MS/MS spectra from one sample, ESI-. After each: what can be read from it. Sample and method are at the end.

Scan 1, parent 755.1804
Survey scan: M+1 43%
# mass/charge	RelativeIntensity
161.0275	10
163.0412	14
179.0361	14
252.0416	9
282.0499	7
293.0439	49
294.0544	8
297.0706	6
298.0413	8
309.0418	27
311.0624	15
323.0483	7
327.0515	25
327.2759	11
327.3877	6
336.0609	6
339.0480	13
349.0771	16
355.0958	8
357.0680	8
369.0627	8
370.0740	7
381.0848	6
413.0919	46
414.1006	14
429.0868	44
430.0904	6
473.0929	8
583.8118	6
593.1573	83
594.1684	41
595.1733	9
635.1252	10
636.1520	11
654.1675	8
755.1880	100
Tentative composition C36H35O18-. Retention 20 s. Collision energy 20.
Peaks:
- 252.0416 C15H8O4-•
- 293.0439 C17H9O5-
- 294.0544 C17H10O5-•
- 309.0418 C17H9O6-
- 311.0624 C10H15O11-
- 327.0515 C17H11O7-
- 349.0771 C13H17O11-
- 355.0958 C23H15O4-
- 357.0680 C11H17O13-
- 369.0627 C19H13O8-
- 381.0848 C17H17O10-
- 413.0919 C14H21O14-
- 414.1006 C14H22O14-•
- 429.0868 C14H21O15-
- 473.0929 C19H21O14-
- 635.1252 C28H27O17- (loss of C8H8O)
- 636.1520 C32H28O14-•
- 755.1880 C36H35O18- precursor

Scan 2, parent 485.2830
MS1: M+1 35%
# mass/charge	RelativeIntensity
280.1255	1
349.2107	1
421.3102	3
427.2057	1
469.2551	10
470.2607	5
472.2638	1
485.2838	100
Tentative composition C29H42O4P-. A better scan would help confirm this. Retention 109 s. Collision energy 20.

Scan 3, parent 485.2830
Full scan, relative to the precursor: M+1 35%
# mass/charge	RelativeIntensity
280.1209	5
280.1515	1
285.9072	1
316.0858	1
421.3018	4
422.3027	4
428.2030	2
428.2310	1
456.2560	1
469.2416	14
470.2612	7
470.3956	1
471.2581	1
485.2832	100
Tentative composition C29H42O4P-. A better scan would help confirm this. Retention 109 s. Collision energy 20.

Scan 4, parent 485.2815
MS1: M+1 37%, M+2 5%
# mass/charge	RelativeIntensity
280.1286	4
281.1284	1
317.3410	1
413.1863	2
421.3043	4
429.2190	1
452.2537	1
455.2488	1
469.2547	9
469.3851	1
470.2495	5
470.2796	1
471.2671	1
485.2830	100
Tentative composition C29H42O4P-. A better scan would help confirm this. Retention 110 s. Collision energy 20.

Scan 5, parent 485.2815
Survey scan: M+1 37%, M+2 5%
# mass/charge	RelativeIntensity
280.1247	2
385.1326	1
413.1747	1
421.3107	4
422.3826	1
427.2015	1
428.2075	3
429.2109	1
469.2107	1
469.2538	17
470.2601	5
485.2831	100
Tentatively CC(C)(C)c1cc2c(c(C(C)(C)C)c1)OP(=O)(O)Oc1c(cc(C(C)(C)C)cc1C(C)(C)C)C2 (C29H43O4P, [M-H]-). A better scan would help confirm this. Retention 110 s. Collision energy 20.
Structure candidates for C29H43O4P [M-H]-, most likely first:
- CC(C)(C)c1cc2c(c(C(C)(C)C)c1)OP(=O)(O)Oc1c(cc(C(C)(C)C)cc1C(C)(C)C)C2: 58%
- other: 42%
Peaks:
- 280.1247 C15H21O3P-•
- 427.2015 C25H32O4P- (loss of C4H10)
- 469.2538 C28H38O4P- (loss of CH4)
- 485.2831 C29H42O4P- precursor

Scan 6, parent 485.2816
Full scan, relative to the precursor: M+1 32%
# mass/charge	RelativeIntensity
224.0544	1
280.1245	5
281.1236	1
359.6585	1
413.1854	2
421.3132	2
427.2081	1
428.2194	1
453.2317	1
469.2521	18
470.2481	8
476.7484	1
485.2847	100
Tentatively CC(C)(C)c1cc2c(c(C(C)(C)C)c1)OP(=O)(O)Oc1c(cc(C(C)(C)C)cc1C(C)(C)C)C2 (C29H43O4P, [M-H]-). A better scan would help confirm this. Retention 110 s. Collision energy 20.
Structure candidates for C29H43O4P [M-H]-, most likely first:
- CC(C)(C)c1cc2c(c(C(C)(C)C)c1)OP(=O)(O)Oc1c(cc(C(C)(C)C)cc1C(C)(C)C)C2: 58%
- other: 42%
Peaks:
- 280.1245 C15H21O3P-•
- 469.2521 C28H38O4P- (loss of CH4)
- 485.2847 C29H42O4P- precursor

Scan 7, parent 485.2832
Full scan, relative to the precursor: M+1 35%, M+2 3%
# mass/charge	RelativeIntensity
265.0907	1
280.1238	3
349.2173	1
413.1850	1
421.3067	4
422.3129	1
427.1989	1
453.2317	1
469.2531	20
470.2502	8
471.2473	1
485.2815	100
Tentatively CC(C)(C)c1cc2c(c(C(C)(C)C)c1)OP(=O)(O)Oc1c(cc(C(C)(C)C)cc1C(C)(C)C)C2 (C29H43O4P, [M-H]-). A better scan would help confirm this. Retention 111 s. Collision energy 20.
Structure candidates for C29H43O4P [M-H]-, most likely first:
- CC(C)(C)c1cc2c(c(C(C)(C)C)c1)OP(=O)(O)Oc1c(cc(C(C)(C)C)cc1C(C)(C)C)C2: 58%
- other: 42%
Peaks:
- 280.1238 C15H21O3P-•
- 469.2531 C28H38O4P- (loss of CH4)
- 485.2815 C29H42O4P- precursor

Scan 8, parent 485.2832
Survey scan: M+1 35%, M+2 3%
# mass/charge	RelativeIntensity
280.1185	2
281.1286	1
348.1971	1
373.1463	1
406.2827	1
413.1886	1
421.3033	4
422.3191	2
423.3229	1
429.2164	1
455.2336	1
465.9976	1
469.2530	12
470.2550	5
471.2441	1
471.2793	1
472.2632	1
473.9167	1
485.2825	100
Tentative composition C29H42O4P-. A better scan would help confirm this. Retention 111 s. Collision energy 20.

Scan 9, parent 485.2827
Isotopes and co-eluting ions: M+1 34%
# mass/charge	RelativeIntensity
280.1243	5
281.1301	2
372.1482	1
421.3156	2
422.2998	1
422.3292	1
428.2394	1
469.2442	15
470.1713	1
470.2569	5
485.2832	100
Tentative composition C29H42O4P-. A better scan would help confirm this. Retention 111 s. Collision energy 20.

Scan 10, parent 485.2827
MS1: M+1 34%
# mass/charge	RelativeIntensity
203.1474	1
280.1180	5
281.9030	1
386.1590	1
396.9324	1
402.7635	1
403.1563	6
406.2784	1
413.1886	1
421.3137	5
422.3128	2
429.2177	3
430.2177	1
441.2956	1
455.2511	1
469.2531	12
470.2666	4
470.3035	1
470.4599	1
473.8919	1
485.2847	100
Tentative composition C29H42O4P-. A better scan would help confirm this. Retention 111 s. Collision energy 20.

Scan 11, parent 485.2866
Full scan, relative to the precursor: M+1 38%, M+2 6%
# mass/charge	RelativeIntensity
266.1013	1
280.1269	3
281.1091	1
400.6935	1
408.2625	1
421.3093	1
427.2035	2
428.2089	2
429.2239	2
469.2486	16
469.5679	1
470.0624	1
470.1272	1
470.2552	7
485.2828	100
Tentatively CC(C)(C)c1cc2c(c(C(C)(C)C)c1)OP(=O)(O)Oc1c(cc(C(C)(C)C)cc1C(C)(C)C)C2 (C29H43O4P, [M-H]-). A better scan would help confirm this. Retention 112 s. Collision energy 20.
Structure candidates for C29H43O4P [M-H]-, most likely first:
- CC(C)(C)c1cc2c(c(C(C)(C)C)c1)OP(=O)(O)Oc1c(cc(C(C)(C)C)cc1C(C)(C)C)C2: 58%
- other: 42%
Peaks:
- 427.2035 C25H32O4P- (loss of C4H10)
- 469.2486 C28H38O4P- (loss of CH4)
- 485.2828 C29H42O4P- precursor

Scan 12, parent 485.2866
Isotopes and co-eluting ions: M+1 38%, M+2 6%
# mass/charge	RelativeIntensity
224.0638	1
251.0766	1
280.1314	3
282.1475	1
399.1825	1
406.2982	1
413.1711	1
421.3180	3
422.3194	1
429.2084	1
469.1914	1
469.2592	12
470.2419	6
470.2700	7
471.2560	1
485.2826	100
Tentative composition C29H42O4P-. A better scan would help confirm this. Retention 112 s. Collision energy 20.

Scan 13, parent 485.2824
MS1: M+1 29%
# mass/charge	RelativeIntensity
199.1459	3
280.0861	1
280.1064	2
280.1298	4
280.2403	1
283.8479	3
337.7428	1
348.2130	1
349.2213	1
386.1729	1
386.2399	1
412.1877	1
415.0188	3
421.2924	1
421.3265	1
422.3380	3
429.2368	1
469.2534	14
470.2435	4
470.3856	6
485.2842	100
Tentative composition C29H42O4P-. A better scan would help confirm this. Retention 112 s. Collision energy 20.

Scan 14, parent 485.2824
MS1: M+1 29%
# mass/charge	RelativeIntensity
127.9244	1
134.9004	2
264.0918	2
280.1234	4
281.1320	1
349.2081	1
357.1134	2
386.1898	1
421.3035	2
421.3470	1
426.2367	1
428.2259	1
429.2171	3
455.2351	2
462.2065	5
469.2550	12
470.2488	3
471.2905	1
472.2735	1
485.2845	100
Tentative composition C29H42O4P-. A better scan would help confirm this. Retention 112 s. Collision energy 20.

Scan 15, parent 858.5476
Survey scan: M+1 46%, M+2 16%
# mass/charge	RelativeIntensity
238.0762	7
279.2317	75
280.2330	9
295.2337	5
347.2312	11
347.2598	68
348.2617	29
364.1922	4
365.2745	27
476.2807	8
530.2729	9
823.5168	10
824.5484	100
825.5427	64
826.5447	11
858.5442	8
Tentative composition C45H81NO12P-. A better scan would help confirm this. Retention 185 s. Collision energy 20.

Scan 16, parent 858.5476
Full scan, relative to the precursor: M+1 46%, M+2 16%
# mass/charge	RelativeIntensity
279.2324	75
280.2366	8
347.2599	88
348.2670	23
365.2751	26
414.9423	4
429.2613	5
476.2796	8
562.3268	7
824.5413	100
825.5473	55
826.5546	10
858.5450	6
Tentative composition C45H81NO12P-. A better scan would help confirm this. Retention 185 s. Collision energy 20.
Peaks:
- 279.2324 C18H31O2-
- 347.2599 C22H35O3-
- 476.2796 C23H43NO7P-
- 858.5450 C45H81NO12P- precursor

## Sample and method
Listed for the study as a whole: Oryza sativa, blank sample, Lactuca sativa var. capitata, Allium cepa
Instrument: Waters Xevo G2 Q-Tof
Sample metadata: cultivar: Panna; organism: Cucumis melo var. cantalupo; growth med: soil (promix and vermiculite); tissue: leaf, stem
Data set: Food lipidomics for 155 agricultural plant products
